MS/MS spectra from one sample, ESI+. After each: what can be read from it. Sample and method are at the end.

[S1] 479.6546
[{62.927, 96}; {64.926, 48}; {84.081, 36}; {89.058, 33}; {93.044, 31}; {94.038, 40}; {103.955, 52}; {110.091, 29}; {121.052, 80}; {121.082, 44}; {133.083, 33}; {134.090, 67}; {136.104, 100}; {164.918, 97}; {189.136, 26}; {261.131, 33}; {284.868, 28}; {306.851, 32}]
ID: Likely inorganic or metal-containing ion. A better scan would help confirm this. Estimated probability 0.78. RT = 1.0 min

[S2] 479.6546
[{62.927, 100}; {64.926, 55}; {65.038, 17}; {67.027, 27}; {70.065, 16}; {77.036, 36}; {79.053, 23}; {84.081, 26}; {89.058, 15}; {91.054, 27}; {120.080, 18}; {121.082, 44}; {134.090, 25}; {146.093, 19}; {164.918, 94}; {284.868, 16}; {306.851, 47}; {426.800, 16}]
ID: Likely inorganic or metal-containing ion. A better scan would help confirm this. Estimated probability 0.78. RT = 1.0 min

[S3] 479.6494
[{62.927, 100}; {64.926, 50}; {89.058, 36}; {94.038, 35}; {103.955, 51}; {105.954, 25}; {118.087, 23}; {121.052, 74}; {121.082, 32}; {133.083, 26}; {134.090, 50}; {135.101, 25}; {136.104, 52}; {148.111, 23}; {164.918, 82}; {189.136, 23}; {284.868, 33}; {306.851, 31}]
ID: Likely inorganic or metal-containing ion. A better scan would help confirm this. Estimated probability 0.78. RT = 1.0 min

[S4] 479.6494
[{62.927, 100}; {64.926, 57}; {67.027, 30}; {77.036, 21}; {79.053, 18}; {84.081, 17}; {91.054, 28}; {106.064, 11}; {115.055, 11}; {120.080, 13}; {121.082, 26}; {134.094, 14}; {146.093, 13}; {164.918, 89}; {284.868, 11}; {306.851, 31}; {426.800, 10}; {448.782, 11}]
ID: Likely inorganic or metal-containing ion. A better scan would help confirm this. Estimated probability 0.78. RT = 1.0 min

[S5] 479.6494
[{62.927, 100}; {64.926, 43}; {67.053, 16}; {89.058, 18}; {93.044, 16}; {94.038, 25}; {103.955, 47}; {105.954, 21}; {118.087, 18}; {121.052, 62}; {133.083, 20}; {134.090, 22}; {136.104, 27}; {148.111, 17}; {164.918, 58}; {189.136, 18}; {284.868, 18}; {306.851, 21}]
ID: Likely inorganic or metal-containing ion. A better scan would help confirm this. Estimated probability 0.78. RT = 1.0 min

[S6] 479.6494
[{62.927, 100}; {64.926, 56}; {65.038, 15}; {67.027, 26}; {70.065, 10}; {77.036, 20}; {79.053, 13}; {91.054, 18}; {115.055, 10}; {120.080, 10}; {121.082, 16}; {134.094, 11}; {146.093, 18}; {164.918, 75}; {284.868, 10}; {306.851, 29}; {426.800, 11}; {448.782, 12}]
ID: Likely inorganic or metal-containing ion. A better scan would help confirm this. Estimated probability 0.78. RT = 1.0 min

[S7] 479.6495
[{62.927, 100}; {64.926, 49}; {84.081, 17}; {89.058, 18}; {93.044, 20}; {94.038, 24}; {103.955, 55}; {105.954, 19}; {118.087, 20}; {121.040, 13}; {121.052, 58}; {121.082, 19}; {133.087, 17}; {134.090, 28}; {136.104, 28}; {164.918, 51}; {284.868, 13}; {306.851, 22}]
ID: Likely inorganic or metal-containing ion. A better scan would help confirm this. Estimated probability 0.78. RT = 1.1 min

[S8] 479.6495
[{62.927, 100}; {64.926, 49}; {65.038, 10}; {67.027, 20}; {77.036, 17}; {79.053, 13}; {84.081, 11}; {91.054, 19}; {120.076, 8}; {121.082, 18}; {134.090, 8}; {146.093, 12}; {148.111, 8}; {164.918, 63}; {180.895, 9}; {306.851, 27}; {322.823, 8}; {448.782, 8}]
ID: Likely inorganic or metal-containing ion. A better scan would help confirm this. Estimated probability 0.78. RT = 1.1 min

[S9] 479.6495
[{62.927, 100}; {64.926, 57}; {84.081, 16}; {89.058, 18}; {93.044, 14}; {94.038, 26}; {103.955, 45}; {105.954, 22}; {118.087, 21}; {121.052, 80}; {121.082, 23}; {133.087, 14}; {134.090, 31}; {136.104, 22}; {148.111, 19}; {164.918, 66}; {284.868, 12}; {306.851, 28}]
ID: Likely inorganic or metal-containing ion. A better scan would help confirm this. Estimated probability 0.78. RT = 1.1 min

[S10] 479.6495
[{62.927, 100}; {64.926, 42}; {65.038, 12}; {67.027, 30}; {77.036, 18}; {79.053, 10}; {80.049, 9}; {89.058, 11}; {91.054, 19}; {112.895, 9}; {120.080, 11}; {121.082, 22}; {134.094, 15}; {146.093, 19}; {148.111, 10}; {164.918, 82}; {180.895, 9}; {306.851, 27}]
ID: Likely inorganic or metal-containing ion. A better scan would help confirm this. Estimated probability 0.78. RT = 1.1 min

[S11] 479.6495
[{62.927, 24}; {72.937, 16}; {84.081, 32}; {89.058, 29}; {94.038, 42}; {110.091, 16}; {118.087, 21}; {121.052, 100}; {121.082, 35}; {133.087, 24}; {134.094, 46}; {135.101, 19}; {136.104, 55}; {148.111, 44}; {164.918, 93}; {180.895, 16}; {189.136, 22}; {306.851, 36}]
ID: Likely inorganic or metal-containing ion. A better scan would help confirm this. Estimated probability 0.78. RT = 1.1 min

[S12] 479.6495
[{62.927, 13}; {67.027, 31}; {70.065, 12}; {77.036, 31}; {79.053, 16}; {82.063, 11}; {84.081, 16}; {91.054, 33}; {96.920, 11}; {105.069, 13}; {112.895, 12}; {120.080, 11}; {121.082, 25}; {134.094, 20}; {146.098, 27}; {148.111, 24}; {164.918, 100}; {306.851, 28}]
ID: Likely inorganic or metal-containing ion. A better scan would help confirm this. Estimated probability 0.78. RT = 1.1 min

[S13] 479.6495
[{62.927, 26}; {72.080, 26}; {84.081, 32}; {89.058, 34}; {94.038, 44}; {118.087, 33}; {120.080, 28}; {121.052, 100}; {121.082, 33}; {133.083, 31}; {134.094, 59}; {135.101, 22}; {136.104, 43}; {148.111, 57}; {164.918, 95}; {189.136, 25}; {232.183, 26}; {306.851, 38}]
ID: Likely inorganic or metal-containing ion. A better scan would help confirm this. Estimated probability 0.78. RT = 1.1 min

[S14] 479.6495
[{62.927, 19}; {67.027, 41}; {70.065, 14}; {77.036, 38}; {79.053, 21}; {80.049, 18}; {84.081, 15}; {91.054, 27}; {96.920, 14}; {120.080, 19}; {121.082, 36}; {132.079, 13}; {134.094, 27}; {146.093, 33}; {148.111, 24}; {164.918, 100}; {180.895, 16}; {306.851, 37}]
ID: By mass alone: 84.081 C5H10N+, 70.065 C4H8N+. RT = 1.1 min

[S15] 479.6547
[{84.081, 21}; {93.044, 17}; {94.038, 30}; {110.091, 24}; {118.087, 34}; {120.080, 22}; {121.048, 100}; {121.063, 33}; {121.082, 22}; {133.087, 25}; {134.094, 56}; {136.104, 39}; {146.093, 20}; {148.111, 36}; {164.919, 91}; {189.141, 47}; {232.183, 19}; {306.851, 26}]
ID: By mass alone: 93.044 C5H5N2+, 84.081 C5H10N+. Often a marker: 84.081 (lysine or pipecolate immonium); isomers are possible. RT = 1.1 min

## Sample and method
Method: in-house method, reversed-phase LC-HRMS
Run type: blank
Tags: Network
